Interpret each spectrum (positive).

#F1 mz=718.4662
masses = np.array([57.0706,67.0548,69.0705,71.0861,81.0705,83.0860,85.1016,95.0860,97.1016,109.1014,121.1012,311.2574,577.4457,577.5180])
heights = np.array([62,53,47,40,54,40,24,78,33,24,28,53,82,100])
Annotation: Fragments with one fitting formula: 121.1012 C9H13+, 97.1016 C7H13+, 95.0860 C7H11+, 83.0860 C6H11+, 81.0705 C6H9+, 71.0861 C5H11+, 69.0705 C5H9+, 67.0548 C5H7+. CE 30.

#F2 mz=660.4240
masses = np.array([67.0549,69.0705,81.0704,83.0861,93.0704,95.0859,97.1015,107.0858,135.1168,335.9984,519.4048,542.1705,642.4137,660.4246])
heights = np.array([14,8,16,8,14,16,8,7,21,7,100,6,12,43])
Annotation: Losses from the precursor: H2O to 642.4137, C2H8NO4P to 519.4048. Tentative formulas, best first: C34H63NO9P+ (score 0.82, explains 68%). Top candidate: [M+H]+ of C34H62NO9P. Assuming C34H63NO9P+: assigned ions: 519.4048 C32H55O5+, 135.1168 C10H15+, 95.0859 C7H11+, 93.0704 C7H9+, 81.0704 C6H9+, 67.0549 C5H7+. CE 30.

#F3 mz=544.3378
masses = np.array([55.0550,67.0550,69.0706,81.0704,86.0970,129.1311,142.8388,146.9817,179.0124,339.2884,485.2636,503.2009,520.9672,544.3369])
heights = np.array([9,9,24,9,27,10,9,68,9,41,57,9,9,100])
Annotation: C26H52NNaO7P+; most likely C26H52NO7P as [M+Na]+. No structure assigned. Likely class: Glycerophospholipids. CE 30.

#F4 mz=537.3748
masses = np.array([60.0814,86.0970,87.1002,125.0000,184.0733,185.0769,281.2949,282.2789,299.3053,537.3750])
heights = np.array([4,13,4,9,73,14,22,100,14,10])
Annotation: Likely the lipid LPC 19:1 (C27H54NO7P, [M+H]+). What was isolated is the M+1 isotope of that ion. CE 30.

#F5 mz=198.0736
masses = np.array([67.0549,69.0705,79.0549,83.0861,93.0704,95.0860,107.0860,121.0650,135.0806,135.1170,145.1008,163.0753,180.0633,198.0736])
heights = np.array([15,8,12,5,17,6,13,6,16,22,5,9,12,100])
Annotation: Losses from the precursor: H2O to 180.0633. Fragments with one fitting formula: 69.0705 C5H9+. CE 30.

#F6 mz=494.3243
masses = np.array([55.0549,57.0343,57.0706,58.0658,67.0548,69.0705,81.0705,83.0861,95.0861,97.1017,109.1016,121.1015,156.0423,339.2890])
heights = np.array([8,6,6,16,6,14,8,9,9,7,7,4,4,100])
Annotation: C24H49NO7P+; most likely C24H48NO7P as [M+H]+. No structure assigned. CE 30.

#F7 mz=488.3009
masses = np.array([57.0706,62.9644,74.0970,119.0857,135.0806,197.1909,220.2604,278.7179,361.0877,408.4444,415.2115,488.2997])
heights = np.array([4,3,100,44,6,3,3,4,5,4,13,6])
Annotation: Fragments with one fitting formula: 135.0806 C9H11O+, 119.0857 C9H11+, 74.0970 C4H12N+. Tentative formulas, best first: C28H42NO6+ (score 0.84, explains 68%). CE 30.

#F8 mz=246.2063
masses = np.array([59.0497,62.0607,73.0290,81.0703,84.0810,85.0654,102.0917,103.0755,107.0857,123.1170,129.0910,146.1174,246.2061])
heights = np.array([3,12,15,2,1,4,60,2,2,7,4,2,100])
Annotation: Fragment formulas: 123.1170 C9H15+, 102.0917 C5H12NO+, 73.0290 C3H5O2+, 62.0607 C2H8NO+. Likely CC1(C)CC(OCCO)CC(C)(C)N1CCO (C13H27NO3, [M+H]+). CE 30.
Possible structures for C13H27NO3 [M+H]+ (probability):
CC1(C)CC(OCCO)CC(C)(C)N1CCO 72%
1,3-bis(2-hydroxyethyl)-2,2,6,6-tetramethylpiperidin-4-ol, CC1(C)CC(O)C(CCO)C(C)(C)N1CCO 3%
something else 25%

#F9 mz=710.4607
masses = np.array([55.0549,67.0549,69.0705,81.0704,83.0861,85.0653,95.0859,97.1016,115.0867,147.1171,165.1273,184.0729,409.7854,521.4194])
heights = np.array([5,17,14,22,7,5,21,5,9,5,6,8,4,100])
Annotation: Fragments with one fitting formula: 165.1273 C11H17O+, 147.1171 C11H15+, 115.0867 C5H11N2O+, 95.0859 C7H11+, 83.0861 C6H11+, 81.0704 C6H9+, 69.0705 C5H9+. CE 30.

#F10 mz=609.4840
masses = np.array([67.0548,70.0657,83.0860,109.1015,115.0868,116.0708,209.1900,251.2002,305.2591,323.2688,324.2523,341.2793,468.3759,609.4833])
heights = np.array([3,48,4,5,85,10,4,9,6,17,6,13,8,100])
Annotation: Ion formula probably C35H65N2O6+. CE 30.

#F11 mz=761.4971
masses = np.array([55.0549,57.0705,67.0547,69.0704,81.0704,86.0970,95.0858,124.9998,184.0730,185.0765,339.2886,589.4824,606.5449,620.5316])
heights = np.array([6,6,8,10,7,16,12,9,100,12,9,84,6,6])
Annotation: Fragments with one fitting formula: 95.0858 C7H11+, 86.0970 C5H12N+, 81.0704 C6H9+, 69.0704 C5H9+, 67.0547 C5H7+, 57.0705 C4H9+. CE 30.

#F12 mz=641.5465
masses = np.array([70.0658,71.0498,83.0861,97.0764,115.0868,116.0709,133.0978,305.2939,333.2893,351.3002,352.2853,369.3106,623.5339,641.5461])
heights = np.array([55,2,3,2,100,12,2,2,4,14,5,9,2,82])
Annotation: Peaks explained: 352.2853 C21H38NO3+, 116.0709 C5H10NO2+, 115.0868 C5H11N2O+, 70.0658 C4H8N+. C37H73N2O6+; most likely C37H72N2O6 as [M+H]+. No structure assigned. Likely class: Carboxylic acids and derivatives. CE 30.

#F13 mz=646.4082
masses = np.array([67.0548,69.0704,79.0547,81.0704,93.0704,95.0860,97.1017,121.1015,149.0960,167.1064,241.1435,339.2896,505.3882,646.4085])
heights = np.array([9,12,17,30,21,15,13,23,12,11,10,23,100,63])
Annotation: Fragments with one fitting formula: 121.1015 C9H13+, 97.1017 C7H13+, 95.0860 C7H11+, 93.0704 C7H9+, 81.0704 C6H9+, 79.0547 C6H7+, 69.0704 C5H9+, 67.0548 C5H7+. CE 30.

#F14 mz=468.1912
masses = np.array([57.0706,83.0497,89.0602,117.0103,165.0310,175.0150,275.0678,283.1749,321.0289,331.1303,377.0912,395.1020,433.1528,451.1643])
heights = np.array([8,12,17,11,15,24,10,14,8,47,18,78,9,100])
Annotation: Fragments with one fitting formula: 89.0602 C4H9O2+, 83.0497 C5H7O+. CE 30.

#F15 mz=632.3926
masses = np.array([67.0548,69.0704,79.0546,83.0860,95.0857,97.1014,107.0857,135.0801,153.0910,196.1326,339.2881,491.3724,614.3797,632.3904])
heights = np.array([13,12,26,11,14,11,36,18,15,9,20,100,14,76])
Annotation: Peaks explained: 135.0801 C9H11O+, 107.0857 C8H11+, 79.0546 C6H7+. The ion is C32H59NO9P+. Likely class: Glycerophospholipids. CE 30.

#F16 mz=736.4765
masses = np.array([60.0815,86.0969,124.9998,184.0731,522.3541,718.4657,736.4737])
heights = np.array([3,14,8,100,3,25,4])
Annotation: Fragments with one fitting formula: 86.0969 C5H12N+. Tentative formulas, best first: C42H67NNaO8+ (score 0.26, explains 68%). CE 30.

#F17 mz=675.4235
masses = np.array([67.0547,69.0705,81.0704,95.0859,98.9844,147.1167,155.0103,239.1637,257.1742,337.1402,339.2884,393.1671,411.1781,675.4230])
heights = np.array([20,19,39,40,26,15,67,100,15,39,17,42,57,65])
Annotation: Fragments with one fitting formula: 95.0859 C7H11+, 81.0704 C6H9+, 69.0705 C5H9+, 67.0547 C5H7+. CE 30.

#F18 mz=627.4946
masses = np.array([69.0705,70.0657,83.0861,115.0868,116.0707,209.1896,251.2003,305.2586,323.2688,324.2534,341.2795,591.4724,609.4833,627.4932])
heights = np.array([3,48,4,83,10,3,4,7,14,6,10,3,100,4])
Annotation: Fragments with one fitting formula: 116.0707 C5H10NO2+, 115.0868 C5H11N2O+, 70.0657 C4H8N+. CE 30.

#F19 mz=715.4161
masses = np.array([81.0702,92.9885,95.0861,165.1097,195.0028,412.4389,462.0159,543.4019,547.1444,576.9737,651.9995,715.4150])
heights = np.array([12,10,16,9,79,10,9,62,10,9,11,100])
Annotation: Fragments with one fitting formula: 95.0861 C7H11+, 81.0702 C6H9+. CE 30.

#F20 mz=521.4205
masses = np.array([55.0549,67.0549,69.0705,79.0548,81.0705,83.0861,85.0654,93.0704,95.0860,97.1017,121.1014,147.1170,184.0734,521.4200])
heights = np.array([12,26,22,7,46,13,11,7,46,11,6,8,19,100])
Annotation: Fragments with one fitting formula: 147.1170 C11H15+, 97.1017 C7H13+, 95.0860 C7H11+, 93.0704 C7H9+, 85.0654 C5H9O+, 83.0861 C6H11+, 81.0705 C6H9+, 69.0705 C5H9+. CE 30.

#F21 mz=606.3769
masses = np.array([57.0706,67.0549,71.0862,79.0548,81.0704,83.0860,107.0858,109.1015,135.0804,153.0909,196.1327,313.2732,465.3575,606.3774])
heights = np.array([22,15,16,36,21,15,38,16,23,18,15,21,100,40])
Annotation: Ion formula probably C30H57NO9P+. Likely class: Glycerophospholipids. CE 30.

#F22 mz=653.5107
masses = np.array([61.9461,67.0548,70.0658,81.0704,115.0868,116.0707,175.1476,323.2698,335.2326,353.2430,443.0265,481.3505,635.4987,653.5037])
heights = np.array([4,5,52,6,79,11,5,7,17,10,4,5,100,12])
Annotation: Ion formula probably C37H69N2O7+. This spectrum alone may not be enough to confirm it. CE 30.
Possible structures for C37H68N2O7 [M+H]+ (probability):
CC(C)CCCCCCCC=CCCC(=O)OC(CCCCCCCCCCCC(C)C)CC(=O)NCC(=O)NC(CO)C(=O)O 18%
CCCCCC=CCCCCCCCC(=O)OC(CCCCCCCC)CCCCCCCC(=O)NCC(=O)NC(CO)C(=O)O 8%
something else 74%

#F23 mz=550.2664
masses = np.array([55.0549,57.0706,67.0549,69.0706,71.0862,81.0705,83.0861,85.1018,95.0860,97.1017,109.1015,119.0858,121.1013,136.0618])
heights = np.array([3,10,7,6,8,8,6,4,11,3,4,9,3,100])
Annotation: Fragments with one fitting formula: 136.0618 C5H6N5+, 119.0858 C9H11+, 95.0860 C7H11+, 83.0861 C6H11+, 81.0705 C6H9+, 71.0862 C5H11+. CE 30.

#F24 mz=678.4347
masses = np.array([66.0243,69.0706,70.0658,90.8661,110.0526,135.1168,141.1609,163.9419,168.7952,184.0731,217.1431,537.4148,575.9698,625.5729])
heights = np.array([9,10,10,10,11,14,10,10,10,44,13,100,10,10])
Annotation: Fragments with one fitting formula: 135.1168 C10H15+, 70.0658 C4H8N+. CE 30.

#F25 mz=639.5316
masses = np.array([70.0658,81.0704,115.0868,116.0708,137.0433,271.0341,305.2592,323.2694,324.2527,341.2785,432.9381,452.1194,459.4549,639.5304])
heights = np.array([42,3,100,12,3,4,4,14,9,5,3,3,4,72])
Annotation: Assigned ions: 323.2694 C19H35N2O2+, 305.2592 C19H33N2O+, 116.0708 C5H10NO2+, 115.0868 C5H11N2O+, 70.0658 C4H8N+. C37H71N2O6+; most likely C37H70N2O6 as [M+H]+. No structure assigned. Likely class: Carboxylic acids and derivatives. CE 30.

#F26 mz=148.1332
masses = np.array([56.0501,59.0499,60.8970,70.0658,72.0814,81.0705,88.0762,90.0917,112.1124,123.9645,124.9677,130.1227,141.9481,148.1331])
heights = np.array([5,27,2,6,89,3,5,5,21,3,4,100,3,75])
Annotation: Losses from the precursor: H2O to 130.1227, 2 H2O to 112.1124. Assigned ions: 130.1227 C7H16NO+, 72.0814 C4H10N+. [M+H]+ of C7H17NO2; best candidate, uncertain: 1-[2-hydroxypropyl(methyl)amino]propan-2-ol, CC(O)CN(C)CC(C)O. CE 30.
Possible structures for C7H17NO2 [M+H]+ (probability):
1-[2-hydroxypropyl(methyl)amino]propan-2-ol, CC(O)CN(C)CC(C)O 57%
something else 43%

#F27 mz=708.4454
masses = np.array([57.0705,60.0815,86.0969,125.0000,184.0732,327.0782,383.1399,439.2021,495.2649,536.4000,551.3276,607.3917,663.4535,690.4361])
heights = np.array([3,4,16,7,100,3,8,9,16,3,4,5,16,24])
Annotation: Losses from the precursor: H2O to 690.4361. Fragments with one fitting formula: 86.0969 C5H12N+. CE 30.

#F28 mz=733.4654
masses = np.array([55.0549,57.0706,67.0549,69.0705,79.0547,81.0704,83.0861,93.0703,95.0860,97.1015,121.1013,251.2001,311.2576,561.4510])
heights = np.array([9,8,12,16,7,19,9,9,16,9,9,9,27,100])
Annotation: The ion is C38H70O11P+. CE 30.

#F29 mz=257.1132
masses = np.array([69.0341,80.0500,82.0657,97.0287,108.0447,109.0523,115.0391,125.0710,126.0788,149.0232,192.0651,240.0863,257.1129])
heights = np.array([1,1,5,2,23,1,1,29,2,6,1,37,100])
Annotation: Losses from the precursor: NH3 to 240.0863, C5H8O4 to 125.0710. [M+H]+ of C11H16N2O5; best candidate, uncertain: 1-(beta-Ribofuranosyl)-1,4-dihydronicotinamide, NC(=O)C1=CN(C2OC(CO)C(O)C2O)C=CC1. CE 30.
Possible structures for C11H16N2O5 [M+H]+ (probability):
1-(beta-Ribofuranosyl)-1,4-dihydronicotinamide, NC(=O)C1=CN(C2OC(CO)C(O)C2O)C=CC1 59%
NC(=O)C1=CN(C2(O)COC(CO)C2O)C=CC1 3%
something else 38%
